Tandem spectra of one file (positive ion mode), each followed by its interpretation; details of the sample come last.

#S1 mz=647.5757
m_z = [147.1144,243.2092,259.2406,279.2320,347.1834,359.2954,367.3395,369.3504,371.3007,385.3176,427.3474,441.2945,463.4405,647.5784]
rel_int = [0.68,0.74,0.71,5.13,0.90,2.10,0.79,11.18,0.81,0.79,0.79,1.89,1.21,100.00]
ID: A weak lead: CE 18:3, C45H74O2, [M+H]+. This scan alone may not settle the call. Elutes at 9.3 min.
Assigned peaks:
- 243.2092 C18H27+
- 259.2406 C19H31+
- 279.2320 C18H31O2+
- 359.2954 C24H39O2+
- 369.3504 C27H45+
- 647.5784 C45H75O2+ precursor

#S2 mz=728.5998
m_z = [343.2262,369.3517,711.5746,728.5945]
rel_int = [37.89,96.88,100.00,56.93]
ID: Ion formula C47H79NNaO3+; adduct and structure open. Another ion of the same compound would help confirm this. Elutes at 9.3 min.
Assigned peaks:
- 369.3517 C27H45+
- 728.5945 C47H79NNaO3+ precursor

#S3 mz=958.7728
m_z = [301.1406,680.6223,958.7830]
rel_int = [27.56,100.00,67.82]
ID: Ion formula probably C56H105NNaO9+. Another ion of the same compound would help confirm this. Elutes at 9.4 min.
Assigned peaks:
- 680.6223 C42H82NO5+

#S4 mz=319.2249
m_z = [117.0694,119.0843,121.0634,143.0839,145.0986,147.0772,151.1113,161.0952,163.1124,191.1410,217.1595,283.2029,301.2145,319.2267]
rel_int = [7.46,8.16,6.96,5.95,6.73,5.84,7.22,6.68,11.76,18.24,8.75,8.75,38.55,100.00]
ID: Candidate ion formulas, none certain: C18H32NaO3+ 0.22. Precursor loses 2 H2O to 283.2029. Small ions: 163.1124 C11H15O+, 117.0694 C9H9+. Elutes at 9.5 min.

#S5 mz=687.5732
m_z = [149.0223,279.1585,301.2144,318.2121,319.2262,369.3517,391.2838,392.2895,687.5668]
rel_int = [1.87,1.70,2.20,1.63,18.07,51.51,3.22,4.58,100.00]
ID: Ion formula probably C47H75O3+. Another ion of the same compound would help confirm this. Elutes at 9.5 min.
Assigned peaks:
- 301.2144 C20H29O2+
- 319.2262 C20H31O3+
- 369.3517 C27H45+
- 687.5668 C47H75O3+ precursor

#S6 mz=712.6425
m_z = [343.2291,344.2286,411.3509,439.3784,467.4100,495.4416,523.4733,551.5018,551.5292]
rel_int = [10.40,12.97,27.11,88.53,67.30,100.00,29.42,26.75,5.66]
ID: Ion formula probably C43H86NO6+. Elutes at 9.5 min.
Assigned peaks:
- 439.3784 C27H51O4+
- 467.4100 C29H55O4+
- 495.4416 C31H59O4+
- 523.4733 C33H63O4+
- 551.5018 C35H67O4+

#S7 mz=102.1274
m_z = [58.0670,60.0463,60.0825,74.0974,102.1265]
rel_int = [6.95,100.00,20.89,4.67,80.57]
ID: Ion formula probably C6H16N+. Much of the strong signal is not assigned to this ion. Elutes at 9.7 min.

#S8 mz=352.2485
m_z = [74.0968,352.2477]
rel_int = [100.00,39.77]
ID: Ion formula C20H34NO4+; adduct and structure open. This scan alone may not settle the call. Elutes at 9.7 min.
Assigned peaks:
- 74.0968 C4H12N+
- 352.2477 C20H34NO4+ precursor

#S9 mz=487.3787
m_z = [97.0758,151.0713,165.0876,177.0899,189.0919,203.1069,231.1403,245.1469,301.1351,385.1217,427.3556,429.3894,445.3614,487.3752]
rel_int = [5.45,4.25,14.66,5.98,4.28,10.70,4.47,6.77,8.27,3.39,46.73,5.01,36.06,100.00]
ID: Precursor loses C2H4O2 to 427.3556. Small ions: 97.0758 C5H9N2+. Elutes at 9.7 min.

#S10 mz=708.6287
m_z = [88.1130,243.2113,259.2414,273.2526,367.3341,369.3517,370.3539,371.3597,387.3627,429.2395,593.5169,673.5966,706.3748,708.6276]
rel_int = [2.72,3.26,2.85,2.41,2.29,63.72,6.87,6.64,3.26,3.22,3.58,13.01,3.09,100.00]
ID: C47H82NO3+; most likely C47H78O3 as [M+NH4]+. No structure assigned. Elutes at 9.9 min.
Structure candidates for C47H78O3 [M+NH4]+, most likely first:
- 0.11 CCCCCC=CCC=CCC=CCC=CCCCC(=O)OC1CC(O)CC2CCC3C4CCC(C(C)CCCC(C)C)C4(C)CCC3C21C
- 0.89 not listed
Assigned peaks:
- 243.2113 C18H27+
- 259.2414 C19H31+
- 369.3517 C27H45+
- 387.3627 C27H47O+
- 708.6276 C47H82NO3+ precursor

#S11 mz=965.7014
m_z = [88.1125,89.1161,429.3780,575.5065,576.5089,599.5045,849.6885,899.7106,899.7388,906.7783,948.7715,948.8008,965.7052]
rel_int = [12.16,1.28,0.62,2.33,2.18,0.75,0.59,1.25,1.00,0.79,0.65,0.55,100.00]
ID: Ion formula probably C61H98KO6+. Another ion of the same compound would help confirm this. Elutes at 10.0 min.

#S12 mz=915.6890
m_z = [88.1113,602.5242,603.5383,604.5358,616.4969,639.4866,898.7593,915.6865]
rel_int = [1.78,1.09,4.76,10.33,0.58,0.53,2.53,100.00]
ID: Ion formula probably C57H96KO6+. Elutes at 10.1 min.
Assigned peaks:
- 639.4866 C43H68KO+
- 915.6865 C57H96KO6+ precursor

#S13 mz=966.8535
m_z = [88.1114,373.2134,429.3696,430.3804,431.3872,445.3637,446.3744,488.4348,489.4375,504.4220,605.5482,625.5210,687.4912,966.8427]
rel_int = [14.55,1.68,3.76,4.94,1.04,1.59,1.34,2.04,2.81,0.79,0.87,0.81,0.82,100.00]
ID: Ion formula probably C62H112NO6+. This scan alone may not settle the call. Elutes at 10.1 min.
Assigned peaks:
- 373.2134 C26H29O2+
- 429.3696 C29H49O2+
- 431.3872 C29H51O2+
- 445.3637 C29H49O3+
- 605.5482 C39H73O4+
- 625.5210 C41H69O4+
- 966.8427 C62H112NO6+ precursor

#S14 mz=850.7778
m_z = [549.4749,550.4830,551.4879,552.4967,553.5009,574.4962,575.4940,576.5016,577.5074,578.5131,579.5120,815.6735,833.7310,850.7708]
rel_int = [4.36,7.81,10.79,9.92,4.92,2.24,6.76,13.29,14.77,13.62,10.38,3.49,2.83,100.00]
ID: Ion formula probably C53H102NO6+. The selected precursor is its M+2 isotope peak. Elutes at 10.2 min.

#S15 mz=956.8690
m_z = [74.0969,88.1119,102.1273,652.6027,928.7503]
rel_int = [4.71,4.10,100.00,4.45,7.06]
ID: Ion formula probably C61H114NO6+. Elutes at 10.3 min.
Assigned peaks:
- 652.6027 C44H78NO2+

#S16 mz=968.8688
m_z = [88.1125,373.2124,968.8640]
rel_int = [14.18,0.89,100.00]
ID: Ion formula probably C62H114NO6+. This scan alone may not settle the call. Elutes at 10.4 min.
Assigned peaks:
- 373.2124 C26H29O2+
- 968.8640 C62H114NO6+ precursor

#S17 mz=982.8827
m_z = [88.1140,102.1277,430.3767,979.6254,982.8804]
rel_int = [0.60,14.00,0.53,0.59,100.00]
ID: Ion formula probably C63H116NO6+. Elutes at 10.4 min.

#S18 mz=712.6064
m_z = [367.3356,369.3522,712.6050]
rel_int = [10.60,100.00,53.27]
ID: A weak lead: CE 22:7, C49H74O2, [M+NH4]+. Elutes at 10.4 min.
Assigned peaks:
- 367.3356 C27H43+
- 369.3522 C27H45+
- 712.6050 C49H78NO2+ precursor

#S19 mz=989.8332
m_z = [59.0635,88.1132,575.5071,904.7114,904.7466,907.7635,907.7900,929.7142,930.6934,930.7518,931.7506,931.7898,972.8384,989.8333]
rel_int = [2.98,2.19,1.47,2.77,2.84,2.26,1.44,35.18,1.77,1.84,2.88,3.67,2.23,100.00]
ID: Ion formula probably C63H109N2O6+. Another ion of the same compound would help confirm this. Elutes at 10.4 min.

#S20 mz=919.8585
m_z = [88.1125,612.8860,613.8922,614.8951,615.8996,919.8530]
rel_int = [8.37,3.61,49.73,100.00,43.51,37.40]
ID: Ion formula probably C58H112NO6+. The selected precursor is its M+1 isotope peak. Elutes at 10.4 min.

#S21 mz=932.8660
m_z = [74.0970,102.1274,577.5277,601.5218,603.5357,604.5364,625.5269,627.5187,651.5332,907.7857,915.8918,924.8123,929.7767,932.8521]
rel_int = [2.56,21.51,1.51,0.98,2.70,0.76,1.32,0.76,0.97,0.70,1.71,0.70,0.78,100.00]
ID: Ion formula probably C59H114NO6+. Elutes at 10.4 min.
Assigned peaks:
- 603.5357 C39H71O4+
- 932.8521 C59H114NO6+ precursor

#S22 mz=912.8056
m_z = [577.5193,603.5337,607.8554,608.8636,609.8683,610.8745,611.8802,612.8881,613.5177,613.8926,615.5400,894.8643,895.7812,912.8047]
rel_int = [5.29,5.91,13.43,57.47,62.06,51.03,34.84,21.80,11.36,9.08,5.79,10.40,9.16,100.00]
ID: Ion formula probably C58H106NO6+. Much of the strong signal is not assigned to this ion. Elutes at 10.5 min.

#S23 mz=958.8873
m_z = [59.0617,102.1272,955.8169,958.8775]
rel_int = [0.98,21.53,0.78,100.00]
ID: Ion formula C61H116NO6+; adduct and structure open. This scan alone may not settle the call. Elutes at 10.5 min.

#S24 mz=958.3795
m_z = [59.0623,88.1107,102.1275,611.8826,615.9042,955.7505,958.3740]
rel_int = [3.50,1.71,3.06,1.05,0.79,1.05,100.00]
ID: Small ions: 102.1275 C6H16N+, 88.1107 C5H14N+. Elutes at 10.5 min.

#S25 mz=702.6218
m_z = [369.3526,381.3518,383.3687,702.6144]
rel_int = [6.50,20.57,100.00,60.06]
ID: Tentatively SE 28:1/20:5, CCC=CCC=CCC=CCC=CCC=CCCCC(=O)OC1CCC2(C)C(=CCC3C2CCC2(C)C(C(C)CCC(C)C(C)C)CCC32)C1 or a related isomer (C48H76O2, [M+NH4]+). Elutes at 10.5 min.
Structure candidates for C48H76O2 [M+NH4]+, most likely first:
- 0.56 SE 28:1/20:5, CCC=CCC=CCC=CCC=CCC=CCCCC(=O)OC1CCC2(C)C(=CCC3C2CCC2(C)C(C(C)CCC(C)C(C)C)CCC32)C1
- 0.44 not listed
Assigned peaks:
- 369.3526 C27H45+
- 381.3518 C28H45+
- 383.3687 C28H47+
- 702.6144 C48H80NO2+ precursor

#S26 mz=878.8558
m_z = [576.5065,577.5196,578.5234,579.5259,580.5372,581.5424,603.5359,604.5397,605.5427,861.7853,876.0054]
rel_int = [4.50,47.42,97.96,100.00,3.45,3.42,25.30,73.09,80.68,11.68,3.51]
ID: Ion formula probably C56H112NO5+. Elutes at 10.7 min.

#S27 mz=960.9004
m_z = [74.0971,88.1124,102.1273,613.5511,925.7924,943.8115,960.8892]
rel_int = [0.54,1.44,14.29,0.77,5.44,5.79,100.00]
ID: Ion formula probably C61H118NO6+. Elutes at 10.7 min.

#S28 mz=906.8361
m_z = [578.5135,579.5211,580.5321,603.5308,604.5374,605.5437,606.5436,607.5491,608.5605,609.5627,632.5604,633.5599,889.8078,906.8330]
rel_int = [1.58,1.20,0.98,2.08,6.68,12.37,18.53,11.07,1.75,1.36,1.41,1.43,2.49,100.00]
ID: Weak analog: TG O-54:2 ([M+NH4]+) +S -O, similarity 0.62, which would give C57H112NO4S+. Precursor loses NH3 to 889.8078. Elutes at 10.7 min.

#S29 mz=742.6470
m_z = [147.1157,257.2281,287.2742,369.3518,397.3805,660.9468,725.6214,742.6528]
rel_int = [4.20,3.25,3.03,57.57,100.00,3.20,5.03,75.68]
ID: [M+NH4]+ of C51H80O2; probably SE 29:1/22:6, CCC=CCC=CCC=CCC=CCC=CCC=CCCC(=O)OC1CCC2(C)C(=CCC3C2CCC2(C)C(C(C)CCC(CC)C(C)C)CCC32)C1 or a near isomer. Likely class: Steroids and steroid derivatives. Elutes at 10.8 min.
Structure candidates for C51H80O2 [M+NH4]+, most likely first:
- 0.70 SE 29:1/22:6, CCC=CCC=CCC=CCC=CCC=CCC=CCCC(=O)OC1CCC2(C)C(=CCC3C2CCC2(C)C(C(C)CCC(CC)C(C)C)CCC32)C1
- 0.30 not listed
Assigned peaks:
- 147.1157 C11H15+
- 369.3518 C27H45+
- 397.3805 C29H49+
- 725.6214 C51H81O2+ (loss of NH3)
- 742.6528 C51H84NO2+ precursor

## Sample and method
Sample origin: Mus musculus
Strain: C57BL/6
Treatment: high-fat diet plus streptozotocin, diet reversed to control
Material: plasma
Time: 24 weeks of age
Data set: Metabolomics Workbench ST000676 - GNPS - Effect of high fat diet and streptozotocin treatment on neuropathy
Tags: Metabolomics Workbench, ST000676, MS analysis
